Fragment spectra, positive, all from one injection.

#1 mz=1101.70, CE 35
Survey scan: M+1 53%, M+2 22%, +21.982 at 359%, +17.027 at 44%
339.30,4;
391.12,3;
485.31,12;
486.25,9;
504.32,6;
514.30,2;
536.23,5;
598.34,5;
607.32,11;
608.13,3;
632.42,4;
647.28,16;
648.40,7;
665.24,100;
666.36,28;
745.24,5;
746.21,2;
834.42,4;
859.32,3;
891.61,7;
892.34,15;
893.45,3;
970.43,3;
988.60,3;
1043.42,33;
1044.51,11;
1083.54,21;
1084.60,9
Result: Tentatively Aureobasidin A, CCC(C)C1NC(=O)C2CCCN2C(=O)C(Cc2ccccc2)N(C)C(=O)C(Cc2ccccc2)NC(=O)C(C(C)C)N(C)C(=O)C(C(C)CC)OC(=O)C(C(C)(C)O)N(C)C(=O)C(CC(C)C)NC(=O)C(C(C)C)N(C)C1=O or a related isomer (C60H92N8O11, [M+H]+). Eluted at 1670 s.
Chance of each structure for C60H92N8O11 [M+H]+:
- Aureobasidin A, CCC(C)C1NC(=O)C2CCCN2C(=O)C(Cc2ccccc2)N(C)C(=O)C(Cc2ccccc2)NC(=O)C(C(C)C)N(C)C(=O)C(C(C)CC)OC(=O)C(C(C)(C)O)N(C)C(=O)C(CC(C)C)NC(=O)C(C(C)C)N(C)C1=O: 0.56
- other: 0.44

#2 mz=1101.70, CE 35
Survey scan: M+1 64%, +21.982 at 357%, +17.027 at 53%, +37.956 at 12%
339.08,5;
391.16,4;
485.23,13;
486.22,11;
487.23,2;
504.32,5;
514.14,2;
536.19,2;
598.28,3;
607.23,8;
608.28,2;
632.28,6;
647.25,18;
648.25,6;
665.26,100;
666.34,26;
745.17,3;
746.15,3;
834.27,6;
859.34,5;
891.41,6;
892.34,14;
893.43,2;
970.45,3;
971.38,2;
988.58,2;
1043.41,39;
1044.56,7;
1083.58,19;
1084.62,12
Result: Tentatively Aureobasidin A, CCC(C)C1NC(=O)C2CCCN2C(=O)C(Cc2ccccc2)N(C)C(=O)C(Cc2ccccc2)NC(=O)C(C(C)C)N(C)C(=O)C(C(C)CC)OC(=O)C(C(C)(C)O)N(C)C(=O)C(CC(C)C)NC(=O)C(C(C)C)N(C)C1=O or a related isomer (C60H92N8O11, [M+H]+). Eluted at 1649 s.
Chance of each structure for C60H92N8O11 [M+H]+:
- Aureobasidin A, CCC(C)C1NC(=O)C2CCCN2C(=O)C(Cc2ccccc2)N(C)C(=O)C(Cc2ccccc2)NC(=O)C(C(C)C)N(C)C(=O)C(C(C)CC)OC(=O)C(C(C)(C)O)N(C)C(=O)C(CC(C)C)NC(=O)C(C(C)C)N(C)C1=O: 0.32
- other: 0.68

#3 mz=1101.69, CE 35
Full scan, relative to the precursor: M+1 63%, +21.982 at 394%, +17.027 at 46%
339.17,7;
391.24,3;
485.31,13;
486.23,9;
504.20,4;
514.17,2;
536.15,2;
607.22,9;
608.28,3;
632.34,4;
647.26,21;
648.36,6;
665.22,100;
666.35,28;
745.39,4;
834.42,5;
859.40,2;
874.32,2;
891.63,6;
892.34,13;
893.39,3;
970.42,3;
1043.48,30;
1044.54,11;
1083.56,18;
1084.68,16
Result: Tentatively Aureobasidin A, CCC(C)C1NC(=O)C2CCCN2C(=O)C(Cc2ccccc2)N(C)C(=O)C(Cc2ccccc2)NC(=O)C(C(C)C)N(C)C(=O)C(C(C)CC)OC(=O)C(C(C)(C)O)N(C)C(=O)C(CC(C)C)NC(=O)C(C(C)C)N(C)C1=O or a related isomer (C60H92N8O11, [M+H]+). Eluted at 1672 s.
Chance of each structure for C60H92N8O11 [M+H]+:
- Aureobasidin A, CCC(C)C1NC(=O)C2CCCN2C(=O)C(Cc2ccccc2)N(C)C(=O)C(Cc2ccccc2)NC(=O)C(C(C)C)N(C)C(=O)C(C(C)CC)OC(=O)C(C(C)(C)O)N(C)C(=O)C(CC(C)C)NC(=O)C(C(C)C)N(C)C1=O: 0.56
- other: 0.44

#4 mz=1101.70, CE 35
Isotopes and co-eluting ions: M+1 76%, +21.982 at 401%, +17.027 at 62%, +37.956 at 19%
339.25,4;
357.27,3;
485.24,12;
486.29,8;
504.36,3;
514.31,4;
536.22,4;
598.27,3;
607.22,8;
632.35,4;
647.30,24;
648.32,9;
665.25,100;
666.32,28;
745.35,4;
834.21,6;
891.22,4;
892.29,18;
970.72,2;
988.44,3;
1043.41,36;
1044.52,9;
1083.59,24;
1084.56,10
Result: Tentatively Aureobasidin A, CCC(C)C1NC(=O)C2CCCN2C(=O)C(Cc2ccccc2)N(C)C(=O)C(Cc2ccccc2)NC(=O)C(C(C)C)N(C)C(=O)C(C(C)CC)OC(=O)C(C(C)(C)O)N(C)C(=O)C(CC(C)C)NC(=O)C(C(C)C)N(C)C1=O or a related isomer (C60H92N8O11, [M+H]+). Eluted at 1654 s.
Chance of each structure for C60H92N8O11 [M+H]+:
- Aureobasidin A, CCC(C)C1NC(=O)C2CCCN2C(=O)C(Cc2ccccc2)N(C)C(=O)C(Cc2ccccc2)NC(=O)C(C(C)C)N(C)C(=O)C(C(C)CC)OC(=O)C(C(C)(C)O)N(C)C(=O)C(CC(C)C)NC(=O)C(C(C)C)N(C)C1=O: 0.56
- other: 0.44

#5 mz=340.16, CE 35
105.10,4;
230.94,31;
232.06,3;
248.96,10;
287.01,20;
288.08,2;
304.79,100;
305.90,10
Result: Best ion formula, uncertain: C18H22N5S+. Eluted at 1648 s.

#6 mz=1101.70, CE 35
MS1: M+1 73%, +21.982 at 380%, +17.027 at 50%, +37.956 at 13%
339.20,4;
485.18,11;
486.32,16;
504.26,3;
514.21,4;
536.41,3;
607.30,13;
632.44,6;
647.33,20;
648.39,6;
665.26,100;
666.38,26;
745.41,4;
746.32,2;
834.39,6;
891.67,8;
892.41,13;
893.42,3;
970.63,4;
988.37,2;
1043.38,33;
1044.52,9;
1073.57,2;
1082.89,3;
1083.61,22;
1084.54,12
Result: Tentatively Aureobasidin A, CCC(C)C1NC(=O)C2CCCN2C(=O)C(Cc2ccccc2)N(C)C(=O)C(Cc2ccccc2)NC(=O)C(C(C)C)N(C)C(=O)C(C(C)CC)OC(=O)C(C(C)(C)O)N(C)C(=O)C(CC(C)C)NC(=O)C(C(C)C)N(C)C1=O or a related isomer (C60H92N8O11, [M+H]+). A better scan would help confirm this. Eluted at 1679 s.
Chance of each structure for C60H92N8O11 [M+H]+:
- Aureobasidin A, CCC(C)C1NC(=O)C2CCCN2C(=O)C(Cc2ccccc2)N(C)C(=O)C(Cc2ccccc2)NC(=O)C(C(C)C)N(C)C(=O)C(C(C)CC)OC(=O)C(C(C)(C)O)N(C)C(=O)C(CC(C)C)NC(=O)C(C(C)C)N(C)C1=O: 0.52
- CCC(C)C1OC(=O)C(C(C)(C)O)N(C)C(=O)C(CC(C)C)NC(=O)C(C(C)C)N(C)C(=O)C(CC(C)C)NC(=O)C2CCCN2C(=O)C(Cc2ccccc2)N(C)C(=O)C(Cc2ccccc2)NC(=O)C(C(C)C)N(C)C1=O: 0.04
- other: 0.44

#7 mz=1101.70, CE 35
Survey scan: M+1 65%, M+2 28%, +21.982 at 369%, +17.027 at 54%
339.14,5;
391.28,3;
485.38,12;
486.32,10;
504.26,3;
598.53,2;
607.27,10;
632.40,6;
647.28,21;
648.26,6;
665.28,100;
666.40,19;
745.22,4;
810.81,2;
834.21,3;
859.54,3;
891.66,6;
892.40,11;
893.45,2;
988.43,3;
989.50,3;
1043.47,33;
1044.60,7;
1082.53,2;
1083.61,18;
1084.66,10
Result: Tentatively Aureobasidin A, CCC(C)C1NC(=O)C2CCCN2C(=O)C(Cc2ccccc2)N(C)C(=O)C(Cc2ccccc2)NC(=O)C(C(C)C)N(C)C(=O)C(C(C)CC)OC(=O)C(C(C)(C)O)N(C)C(=O)C(CC(C)C)NC(=O)C(C(C)C)N(C)C1=O or a related isomer (C60H92N8O11, [M+H]+). A better scan would help confirm this. Eluted at 1676 s.
Chance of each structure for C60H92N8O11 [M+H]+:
- Aureobasidin A, CCC(C)C1NC(=O)C2CCCN2C(=O)C(Cc2ccccc2)N(C)C(=O)C(Cc2ccccc2)NC(=O)C(C(C)C)N(C)C(=O)C(C(C)CC)OC(=O)C(C(C)(C)O)N(C)C(=O)C(CC(C)C)NC(=O)C(C(C)C)N(C)C1=O: 0.52
- CCC(C)C1OC(=O)C(C(C)(C)O)N(C)C(=O)C(CC(C)C)NC(=O)C(C(C)C)N(C)C(=O)C(CC(C)C)NC(=O)C2CCCN2C(=O)C(Cc2ccccc2)N(C)C(=O)C(Cc2ccccc2)NC(=O)C(C(C)C)N(C)C1=O: 0.04
- other: 0.44

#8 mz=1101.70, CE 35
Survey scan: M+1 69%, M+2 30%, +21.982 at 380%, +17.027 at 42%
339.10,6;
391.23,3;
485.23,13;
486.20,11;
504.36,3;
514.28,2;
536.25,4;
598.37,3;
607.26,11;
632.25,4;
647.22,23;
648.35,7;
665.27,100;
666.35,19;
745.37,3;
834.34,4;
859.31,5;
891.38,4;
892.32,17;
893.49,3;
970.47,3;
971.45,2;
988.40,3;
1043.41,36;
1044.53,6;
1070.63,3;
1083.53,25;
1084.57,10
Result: Tentatively Aureobasidin A, CCC(C)C1NC(=O)C2CCCN2C(=O)C(Cc2ccccc2)N(C)C(=O)C(Cc2ccccc2)NC(=O)C(C(C)C)N(C)C(=O)C(C(C)CC)OC(=O)C(C(C)(C)O)N(C)C(=O)C(CC(C)C)NC(=O)C(C(C)C)N(C)C1=O or a related isomer (C60H92N8O11, [M+H]+). A better scan would help confirm this. Eluted at 1678 s.
Chance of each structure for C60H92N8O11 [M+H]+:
- Aureobasidin A, CCC(C)C1NC(=O)C2CCCN2C(=O)C(Cc2ccccc2)N(C)C(=O)C(Cc2ccccc2)NC(=O)C(C(C)C)N(C)C(=O)C(C(C)CC)OC(=O)C(C(C)(C)O)N(C)C(=O)C(CC(C)C)NC(=O)C(C(C)C)N(C)C1=O: 0.52
- other: 0.48

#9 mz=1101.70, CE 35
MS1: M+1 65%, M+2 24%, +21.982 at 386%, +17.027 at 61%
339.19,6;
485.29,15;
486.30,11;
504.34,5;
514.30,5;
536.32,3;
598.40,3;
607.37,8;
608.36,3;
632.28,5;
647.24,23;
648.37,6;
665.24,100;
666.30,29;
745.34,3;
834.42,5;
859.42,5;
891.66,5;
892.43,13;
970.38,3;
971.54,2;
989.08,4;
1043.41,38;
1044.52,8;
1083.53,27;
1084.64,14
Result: Tentatively Aureobasidin A, CCC(C)C1NC(=O)C2CCCN2C(=O)C(Cc2ccccc2)N(C)C(=O)C(Cc2ccccc2)NC(=O)C(C(C)C)N(C)C(=O)C(C(C)CC)OC(=O)C(C(C)(C)O)N(C)C(=O)C(CC(C)C)NC(=O)C(C(C)C)N(C)C1=O or a related isomer (C60H92N8O11, [M+H]+). Eluted at 1664 s.
Chance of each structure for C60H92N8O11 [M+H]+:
- Aureobasidin A, CCC(C)C1NC(=O)C2CCCN2C(=O)C(Cc2ccccc2)N(C)C(=O)C(Cc2ccccc2)NC(=O)C(C(C)C)N(C)C(=O)C(C(C)CC)OC(=O)C(C(C)(C)O)N(C)C(=O)C(CC(C)C)NC(=O)C(C(C)C)N(C)C1=O: 0.56
- other: 0.44

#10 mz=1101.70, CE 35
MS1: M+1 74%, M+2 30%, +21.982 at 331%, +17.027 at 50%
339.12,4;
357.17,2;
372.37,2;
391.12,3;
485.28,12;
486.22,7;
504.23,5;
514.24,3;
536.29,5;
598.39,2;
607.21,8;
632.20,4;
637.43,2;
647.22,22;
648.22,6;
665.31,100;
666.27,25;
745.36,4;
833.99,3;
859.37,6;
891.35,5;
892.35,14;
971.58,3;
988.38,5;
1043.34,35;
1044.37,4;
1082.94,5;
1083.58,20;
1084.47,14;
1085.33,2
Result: Tentatively Aureobasidin A, CCC(C)C1NC(=O)C2CCCN2C(=O)C(Cc2ccccc2)N(C)C(=O)C(Cc2ccccc2)NC(=O)C(C(C)C)N(C)C(=O)C(C(C)CC)OC(=O)C(C(C)(C)O)N(C)C(=O)C(CC(C)C)NC(=O)C(C(C)C)N(C)C1=O or a related isomer (C60H92N8O11, [M+H]+). Eluted at 1675 s.
Chance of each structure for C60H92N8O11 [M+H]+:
- Aureobasidin A, CCC(C)C1NC(=O)C2CCCN2C(=O)C(Cc2ccccc2)N(C)C(=O)C(Cc2ccccc2)NC(=O)C(C(C)C)N(C)C(=O)C(C(C)CC)OC(=O)C(C(C)(C)O)N(C)C(=O)C(CC(C)C)NC(=O)C(C(C)C)N(C)C1=O: 0.56
- other: 0.44

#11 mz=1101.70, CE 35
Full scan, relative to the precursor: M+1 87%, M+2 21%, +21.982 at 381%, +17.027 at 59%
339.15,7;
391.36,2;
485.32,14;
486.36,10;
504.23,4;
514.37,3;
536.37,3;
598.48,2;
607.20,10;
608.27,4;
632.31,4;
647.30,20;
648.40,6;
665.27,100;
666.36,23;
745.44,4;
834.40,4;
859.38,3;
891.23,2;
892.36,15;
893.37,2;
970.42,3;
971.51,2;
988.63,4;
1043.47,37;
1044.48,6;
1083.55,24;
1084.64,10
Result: Tentatively Aureobasidin A, CCC(C)C1NC(=O)C2CCCN2C(=O)C(Cc2ccccc2)N(C)C(=O)C(Cc2ccccc2)NC(=O)C(C(C)C)N(C)C(=O)C(C(C)CC)OC(=O)C(C(C)(C)O)N(C)C(=O)C(CC(C)C)NC(=O)C(C(C)C)N(C)C1=O or a related isomer (C60H92N8O11, [M+H]+). Eluted at 1658 s.

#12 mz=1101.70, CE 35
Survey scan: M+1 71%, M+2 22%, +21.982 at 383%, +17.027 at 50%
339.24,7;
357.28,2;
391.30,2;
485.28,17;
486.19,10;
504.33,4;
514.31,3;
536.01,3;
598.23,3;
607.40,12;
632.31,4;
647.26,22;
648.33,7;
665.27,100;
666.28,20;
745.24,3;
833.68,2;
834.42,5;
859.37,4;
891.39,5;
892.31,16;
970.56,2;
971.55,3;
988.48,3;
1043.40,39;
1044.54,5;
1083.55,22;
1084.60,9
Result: Tentatively Aureobasidin A, CCC(C)C1NC(=O)C2CCCN2C(=O)C(Cc2ccccc2)N(C)C(=O)C(Cc2ccccc2)NC(=O)C(C(C)C)N(C)C(=O)C(C(C)CC)OC(=O)C(C(C)(C)O)N(C)C(=O)C(CC(C)C)NC(=O)C(C(C)C)N(C)C1=O or a related isomer (C60H92N8O11, [M+H]+). Eluted at 1671 s.

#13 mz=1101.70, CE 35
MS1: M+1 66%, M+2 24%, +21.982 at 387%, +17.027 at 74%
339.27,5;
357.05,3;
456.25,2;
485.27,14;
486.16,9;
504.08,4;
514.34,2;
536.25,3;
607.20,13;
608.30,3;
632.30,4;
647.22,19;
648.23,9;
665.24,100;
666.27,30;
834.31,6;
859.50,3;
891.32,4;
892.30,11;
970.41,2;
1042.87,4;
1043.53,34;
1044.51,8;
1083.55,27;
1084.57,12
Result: Tentatively Aureobasidin A, CCC(C)C1NC(=O)C2CCCN2C(=O)C(Cc2ccccc2)N(C)C(=O)C(Cc2ccccc2)NC(=O)C(C(C)C)N(C)C(=O)C(C(C)CC)OC(=O)C(C(C)(C)O)N(C)C(=O)C(CC(C)C)NC(=O)C(C(C)C)N(C)C1=O or a related isomer (C60H92N8O11, [M+H]+). Eluted at 1670 s.

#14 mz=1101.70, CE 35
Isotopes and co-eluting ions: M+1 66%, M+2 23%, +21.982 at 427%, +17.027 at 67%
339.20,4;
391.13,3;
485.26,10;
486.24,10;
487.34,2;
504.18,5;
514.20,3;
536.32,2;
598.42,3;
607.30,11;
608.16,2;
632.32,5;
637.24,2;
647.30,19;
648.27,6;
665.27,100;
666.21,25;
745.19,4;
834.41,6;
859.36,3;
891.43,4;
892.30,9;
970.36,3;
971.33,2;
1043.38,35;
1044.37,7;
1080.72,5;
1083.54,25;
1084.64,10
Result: Tentatively Aureobasidin A, CCC(C)C1NC(=O)C2CCCN2C(=O)C(Cc2ccccc2)N(C)C(=O)C(Cc2ccccc2)NC(=O)C(C(C)C)N(C)C(=O)C(C(C)CC)OC(=O)C(C(C)(C)O)N(C)C(=O)C(CC(C)C)NC(=O)C(C(C)C)N(C)C1=O or a related isomer (C60H92N8O11, [M+H]+). Eluted at 1666 s.
Chance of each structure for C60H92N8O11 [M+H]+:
- Aureobasidin A, CCC(C)C1NC(=O)C2CCCN2C(=O)C(Cc2ccccc2)N(C)C(=O)C(Cc2ccccc2)NC(=O)C(C(C)C)N(C)C(=O)C(C(C)CC)OC(=O)C(C(C)(C)O)N(C)C(=O)C(CC(C)C)NC(=O)C(C(C)C)N(C)C1=O: 0.56
- other: 0.44

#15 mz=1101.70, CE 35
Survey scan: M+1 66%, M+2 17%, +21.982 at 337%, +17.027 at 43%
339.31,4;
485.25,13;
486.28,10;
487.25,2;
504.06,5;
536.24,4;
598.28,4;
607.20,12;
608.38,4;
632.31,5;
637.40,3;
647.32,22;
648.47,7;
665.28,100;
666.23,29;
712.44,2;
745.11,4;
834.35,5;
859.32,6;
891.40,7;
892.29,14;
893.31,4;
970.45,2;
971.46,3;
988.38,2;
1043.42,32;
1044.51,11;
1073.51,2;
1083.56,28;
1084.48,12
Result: Tentatively Aureobasidin A, CCC(C)C1NC(=O)C2CCCN2C(=O)C(Cc2ccccc2)N(C)C(=O)C(Cc2ccccc2)NC(=O)C(C(C)C)N(C)C(=O)C(C(C)CC)OC(=O)C(C(C)(C)O)N(C)C(=O)C(CC(C)C)NC(=O)C(C(C)C)N(C)C1=O or a related isomer (C60H92N8O11, [M+H]+). A better scan would help confirm this. Eluted at 1677 s.
Chance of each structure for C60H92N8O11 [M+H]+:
- Aureobasidin A, CCC(C)C1NC(=O)C2CCCN2C(=O)C(Cc2ccccc2)N(C)C(=O)C(Cc2ccccc2)NC(=O)C(C(C)C)N(C)C(=O)C(C(C)CC)OC(=O)C(C(C)(C)O)N(C)C(=O)C(CC(C)C)NC(=O)C(C(C)C)N(C)C1=O: 0.52
- other: 0.48

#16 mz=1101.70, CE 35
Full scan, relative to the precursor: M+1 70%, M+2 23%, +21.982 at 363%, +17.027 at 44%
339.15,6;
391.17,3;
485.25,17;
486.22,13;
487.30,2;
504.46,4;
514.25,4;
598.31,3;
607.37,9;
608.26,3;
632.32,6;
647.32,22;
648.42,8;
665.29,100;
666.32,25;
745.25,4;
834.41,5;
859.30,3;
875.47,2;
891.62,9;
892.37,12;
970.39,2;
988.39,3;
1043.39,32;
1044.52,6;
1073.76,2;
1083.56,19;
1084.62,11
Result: Tentatively Aureobasidin A, CCC(C)C1NC(=O)C2CCCN2C(=O)C(Cc2ccccc2)N(C)C(=O)C(Cc2ccccc2)NC(=O)C(C(C)C)N(C)C(=O)C(C(C)CC)OC(=O)C(C(C)(C)O)N(C)C(=O)C(CC(C)C)NC(=O)C(C(C)C)N(C)C1=O or a related isomer (C60H92N8O11, [M+H]+). A better scan would help confirm this. Eluted at 1681 s.
Chance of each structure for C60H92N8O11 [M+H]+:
- Aureobasidin A, CCC(C)C1NC(=O)C2CCCN2C(=O)C(Cc2ccccc2)N(C)C(=O)C(Cc2ccccc2)NC(=O)C(C(C)C)N(C)C(=O)C(C(C)CC)OC(=O)C(C(C)(C)O)N(C)C(=O)C(CC(C)C)NC(=O)C(C(C)C)N(C)C1=O: 0.52
- CCC(C)C1OC(=O)C(C(C)(C)O)N(C)C(=O)C(CC(C)C)NC(=O)C(C(C)C)N(C)C(=O)C(CC(C)C)NC(=O)C2CCCN2C(=O)C(Cc2ccccc2)N(C)C(=O)C(Cc2ccccc2)NC(=O)C(C(C)C)N(C)C1=O: 0.04
- other: 0.44

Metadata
Listed for the study as a whole: Arabidopsis thaliana, blank sample
Mass spectrometer: LTQ-FT (Thermo Fisher Scientific)
Sample metadata: genotype: wild-type; tissue: leaf; ecotype: Col-0
Study: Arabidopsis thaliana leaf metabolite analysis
